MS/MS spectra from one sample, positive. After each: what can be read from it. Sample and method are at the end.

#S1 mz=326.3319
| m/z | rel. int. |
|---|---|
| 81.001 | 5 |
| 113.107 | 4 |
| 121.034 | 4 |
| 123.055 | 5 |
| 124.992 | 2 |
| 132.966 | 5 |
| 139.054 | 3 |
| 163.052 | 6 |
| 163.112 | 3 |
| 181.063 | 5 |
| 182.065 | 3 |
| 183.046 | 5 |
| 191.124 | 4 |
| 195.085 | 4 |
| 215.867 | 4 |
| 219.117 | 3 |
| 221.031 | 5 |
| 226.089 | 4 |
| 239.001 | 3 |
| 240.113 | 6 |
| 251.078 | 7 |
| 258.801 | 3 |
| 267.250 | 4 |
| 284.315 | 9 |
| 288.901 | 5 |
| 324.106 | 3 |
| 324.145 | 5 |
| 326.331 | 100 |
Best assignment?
No confident match or formula. Retention time: 8.6 min.

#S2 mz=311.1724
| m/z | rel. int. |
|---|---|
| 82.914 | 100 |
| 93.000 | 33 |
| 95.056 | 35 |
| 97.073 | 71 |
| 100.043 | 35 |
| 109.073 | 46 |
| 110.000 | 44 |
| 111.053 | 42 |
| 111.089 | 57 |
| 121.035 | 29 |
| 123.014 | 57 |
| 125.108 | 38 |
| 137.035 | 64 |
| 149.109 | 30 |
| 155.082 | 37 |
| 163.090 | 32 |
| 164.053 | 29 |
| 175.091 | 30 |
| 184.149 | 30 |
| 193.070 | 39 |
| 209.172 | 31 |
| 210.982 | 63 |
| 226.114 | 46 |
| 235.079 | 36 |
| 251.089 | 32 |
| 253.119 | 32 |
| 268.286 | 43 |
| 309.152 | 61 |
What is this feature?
No confident match or formula. Retention time: 9.1 min.

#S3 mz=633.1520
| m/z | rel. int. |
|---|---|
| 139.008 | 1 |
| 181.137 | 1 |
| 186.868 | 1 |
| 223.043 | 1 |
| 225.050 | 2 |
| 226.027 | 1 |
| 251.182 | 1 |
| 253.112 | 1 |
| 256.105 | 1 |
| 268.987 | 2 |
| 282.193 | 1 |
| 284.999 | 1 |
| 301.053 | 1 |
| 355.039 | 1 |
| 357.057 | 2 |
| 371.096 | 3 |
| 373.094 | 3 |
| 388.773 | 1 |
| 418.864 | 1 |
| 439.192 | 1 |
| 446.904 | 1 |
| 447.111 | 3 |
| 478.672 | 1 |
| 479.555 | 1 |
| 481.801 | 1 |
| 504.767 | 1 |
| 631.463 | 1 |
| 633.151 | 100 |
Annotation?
Ion formula probably C33H31Cl2N4O3S+. Retention time: 7.9 min.
Peak formulas, by exact mass: 223.043 C11H11O3S+; 225.050 C12H14ClS+; 226.027 C10H9ClNO3+; 256.105 C14H21ClS+•; 373.094 C16H21Cl2N3O3+•; 633.151 C33H31Cl2N4O3S+ precursor

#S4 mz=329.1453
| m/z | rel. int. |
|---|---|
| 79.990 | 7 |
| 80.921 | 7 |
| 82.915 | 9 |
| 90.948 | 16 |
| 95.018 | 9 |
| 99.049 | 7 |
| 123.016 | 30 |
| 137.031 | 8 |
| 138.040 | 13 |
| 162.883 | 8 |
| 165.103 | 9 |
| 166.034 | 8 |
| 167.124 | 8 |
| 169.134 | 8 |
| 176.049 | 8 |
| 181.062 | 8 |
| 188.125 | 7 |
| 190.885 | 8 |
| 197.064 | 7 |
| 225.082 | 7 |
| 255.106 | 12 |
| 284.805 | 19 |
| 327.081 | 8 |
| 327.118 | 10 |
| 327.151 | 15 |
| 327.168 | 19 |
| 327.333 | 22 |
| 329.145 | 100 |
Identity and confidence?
Neutral losses: C2H8NO4P to 188.125. Retention time: 9.0 min.

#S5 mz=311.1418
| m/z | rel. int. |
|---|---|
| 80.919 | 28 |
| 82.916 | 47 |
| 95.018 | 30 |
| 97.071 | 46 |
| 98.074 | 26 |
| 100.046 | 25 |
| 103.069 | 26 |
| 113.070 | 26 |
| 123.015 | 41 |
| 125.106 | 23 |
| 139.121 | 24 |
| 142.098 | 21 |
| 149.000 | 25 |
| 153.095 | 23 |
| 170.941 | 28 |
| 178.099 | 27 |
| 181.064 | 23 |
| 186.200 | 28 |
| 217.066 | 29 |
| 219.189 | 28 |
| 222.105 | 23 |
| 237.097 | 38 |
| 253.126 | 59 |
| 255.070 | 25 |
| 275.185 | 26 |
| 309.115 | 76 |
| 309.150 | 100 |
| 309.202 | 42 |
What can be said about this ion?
Not annotated. Retention time: 8.8 min.

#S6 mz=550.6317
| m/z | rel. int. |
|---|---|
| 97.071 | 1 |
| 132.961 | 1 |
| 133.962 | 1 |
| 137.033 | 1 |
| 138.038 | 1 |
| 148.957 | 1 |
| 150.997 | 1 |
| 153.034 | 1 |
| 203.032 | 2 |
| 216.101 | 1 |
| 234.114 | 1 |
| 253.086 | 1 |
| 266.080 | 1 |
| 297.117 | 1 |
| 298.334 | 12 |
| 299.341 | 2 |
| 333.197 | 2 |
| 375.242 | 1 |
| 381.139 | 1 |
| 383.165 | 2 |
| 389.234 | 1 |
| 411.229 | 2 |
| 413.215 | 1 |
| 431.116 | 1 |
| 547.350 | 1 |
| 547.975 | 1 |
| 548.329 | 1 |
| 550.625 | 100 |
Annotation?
Ion formula probably C38H80N+. Retention time: 9.4 min.

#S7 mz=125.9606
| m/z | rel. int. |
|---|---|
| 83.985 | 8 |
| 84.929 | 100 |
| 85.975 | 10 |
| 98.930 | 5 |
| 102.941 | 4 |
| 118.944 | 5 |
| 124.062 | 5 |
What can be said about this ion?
Reads as inorganic or metal-containing ion. This scan alone may not settle the call. Retention time: 6.0 min.

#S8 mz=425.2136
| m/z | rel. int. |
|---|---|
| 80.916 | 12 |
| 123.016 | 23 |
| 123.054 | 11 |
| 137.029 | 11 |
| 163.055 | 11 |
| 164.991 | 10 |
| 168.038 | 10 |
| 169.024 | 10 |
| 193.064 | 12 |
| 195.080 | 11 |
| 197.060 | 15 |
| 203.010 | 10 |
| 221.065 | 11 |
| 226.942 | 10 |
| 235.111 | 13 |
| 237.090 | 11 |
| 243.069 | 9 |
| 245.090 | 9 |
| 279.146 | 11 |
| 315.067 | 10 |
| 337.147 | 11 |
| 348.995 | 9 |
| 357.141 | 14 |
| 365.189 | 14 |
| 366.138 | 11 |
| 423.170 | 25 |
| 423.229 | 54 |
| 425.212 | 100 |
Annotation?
Neutral losses: C3H9N to 366.138, C2H4O2 to 365.189. Retention time: 9.8 min.

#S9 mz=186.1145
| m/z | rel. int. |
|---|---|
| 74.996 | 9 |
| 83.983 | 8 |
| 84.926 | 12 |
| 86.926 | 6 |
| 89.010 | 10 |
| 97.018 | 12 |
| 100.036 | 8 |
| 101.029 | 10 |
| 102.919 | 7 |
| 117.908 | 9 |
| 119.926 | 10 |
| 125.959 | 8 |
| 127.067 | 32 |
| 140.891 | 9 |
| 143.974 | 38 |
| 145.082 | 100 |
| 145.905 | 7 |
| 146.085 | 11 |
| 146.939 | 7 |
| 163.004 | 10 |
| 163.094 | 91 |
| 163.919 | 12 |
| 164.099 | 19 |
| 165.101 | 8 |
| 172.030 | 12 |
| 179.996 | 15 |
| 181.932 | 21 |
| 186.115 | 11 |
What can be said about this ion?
Ion formula probably C9H16NO3+. This scan alone may not settle the call. Some main peaks are unassigned, so the spectrum may be mixed. Retention time: 3.6 min.

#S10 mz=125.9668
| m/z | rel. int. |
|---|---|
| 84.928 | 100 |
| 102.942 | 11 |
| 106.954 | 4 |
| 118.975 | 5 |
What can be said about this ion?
Reads as inorganic or metal-containing ion. Retention time: 1.6 min.

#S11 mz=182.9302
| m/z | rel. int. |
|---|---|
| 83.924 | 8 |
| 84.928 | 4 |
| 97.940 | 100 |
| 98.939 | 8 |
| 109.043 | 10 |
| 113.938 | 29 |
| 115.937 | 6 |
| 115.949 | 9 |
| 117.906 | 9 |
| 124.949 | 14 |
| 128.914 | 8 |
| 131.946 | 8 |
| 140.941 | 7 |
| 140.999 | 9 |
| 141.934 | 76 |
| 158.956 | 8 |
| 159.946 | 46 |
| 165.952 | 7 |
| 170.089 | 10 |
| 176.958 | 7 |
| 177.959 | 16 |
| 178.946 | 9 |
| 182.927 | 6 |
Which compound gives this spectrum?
Reads as inorganic or metal-containing ion. Retention time: 1.8 min.

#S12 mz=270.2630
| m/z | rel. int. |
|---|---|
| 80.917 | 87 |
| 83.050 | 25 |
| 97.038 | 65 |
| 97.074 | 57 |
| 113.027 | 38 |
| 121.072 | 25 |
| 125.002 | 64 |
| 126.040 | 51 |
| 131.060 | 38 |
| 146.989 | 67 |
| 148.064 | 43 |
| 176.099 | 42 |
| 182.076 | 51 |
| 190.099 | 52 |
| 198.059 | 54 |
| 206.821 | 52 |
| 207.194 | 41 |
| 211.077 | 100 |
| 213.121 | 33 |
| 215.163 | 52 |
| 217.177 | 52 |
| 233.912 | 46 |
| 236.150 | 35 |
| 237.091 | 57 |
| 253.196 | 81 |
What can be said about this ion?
Unknown. Retention time: 7.1 min.

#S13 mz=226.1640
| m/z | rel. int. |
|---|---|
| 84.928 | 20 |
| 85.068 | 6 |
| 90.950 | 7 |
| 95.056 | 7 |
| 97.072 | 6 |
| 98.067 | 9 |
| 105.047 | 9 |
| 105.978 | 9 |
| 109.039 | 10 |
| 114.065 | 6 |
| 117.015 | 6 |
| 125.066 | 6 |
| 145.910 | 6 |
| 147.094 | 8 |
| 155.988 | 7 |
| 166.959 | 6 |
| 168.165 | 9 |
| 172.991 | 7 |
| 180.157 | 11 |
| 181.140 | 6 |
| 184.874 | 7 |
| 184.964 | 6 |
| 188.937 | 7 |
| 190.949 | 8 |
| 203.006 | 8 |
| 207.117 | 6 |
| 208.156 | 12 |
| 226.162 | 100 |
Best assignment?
Neutral losses: CH2O2 to 180.157. Retention time: 3.9 min.

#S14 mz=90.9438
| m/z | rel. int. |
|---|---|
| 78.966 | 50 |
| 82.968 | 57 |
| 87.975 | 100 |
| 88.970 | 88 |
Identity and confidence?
Reads as inorganic or metal-containing ion. Retention time: 7.8 min.

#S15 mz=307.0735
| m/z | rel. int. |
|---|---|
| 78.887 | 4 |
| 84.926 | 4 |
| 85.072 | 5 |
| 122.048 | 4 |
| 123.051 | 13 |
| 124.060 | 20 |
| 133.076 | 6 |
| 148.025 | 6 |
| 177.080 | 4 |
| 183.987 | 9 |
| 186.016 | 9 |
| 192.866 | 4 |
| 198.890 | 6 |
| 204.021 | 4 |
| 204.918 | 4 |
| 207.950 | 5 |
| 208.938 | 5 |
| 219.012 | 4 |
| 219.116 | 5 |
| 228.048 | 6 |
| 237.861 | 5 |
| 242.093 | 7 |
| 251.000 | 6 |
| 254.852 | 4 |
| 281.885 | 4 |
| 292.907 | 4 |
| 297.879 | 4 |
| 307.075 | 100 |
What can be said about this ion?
Unassigned. Retention time: 2.2 min.

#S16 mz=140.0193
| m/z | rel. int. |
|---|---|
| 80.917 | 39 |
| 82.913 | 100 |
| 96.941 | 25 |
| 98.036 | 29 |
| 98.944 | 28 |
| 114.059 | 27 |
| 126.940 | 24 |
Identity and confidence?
Reads as inorganic or metal-containing ion. Retention time: 7.5 min.

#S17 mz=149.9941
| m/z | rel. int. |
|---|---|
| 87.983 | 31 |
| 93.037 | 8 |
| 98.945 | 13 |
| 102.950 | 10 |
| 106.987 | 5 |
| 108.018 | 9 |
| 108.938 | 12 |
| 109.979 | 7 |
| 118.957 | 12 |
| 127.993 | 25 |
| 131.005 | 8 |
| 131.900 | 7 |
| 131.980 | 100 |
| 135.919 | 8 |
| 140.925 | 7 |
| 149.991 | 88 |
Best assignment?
Reads as inorganic or metal-containing ion. Retention time: 2.6 min.

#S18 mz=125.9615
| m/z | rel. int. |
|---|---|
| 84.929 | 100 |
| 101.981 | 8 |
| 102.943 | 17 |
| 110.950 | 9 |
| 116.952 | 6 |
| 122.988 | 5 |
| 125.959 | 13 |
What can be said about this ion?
Reads as inorganic or metal-containing ion. Retention time: 4.2 min.

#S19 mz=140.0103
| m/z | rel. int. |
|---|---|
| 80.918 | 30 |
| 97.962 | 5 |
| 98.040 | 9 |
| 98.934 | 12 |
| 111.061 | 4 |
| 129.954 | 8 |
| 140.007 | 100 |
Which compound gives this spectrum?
Reads as inorganic or metal-containing ion. Retention time: 6.5 min.

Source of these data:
Acquired on: maXis
This injection: run type: blank
Study: 20200205 FecalKit LCMS Evaluation
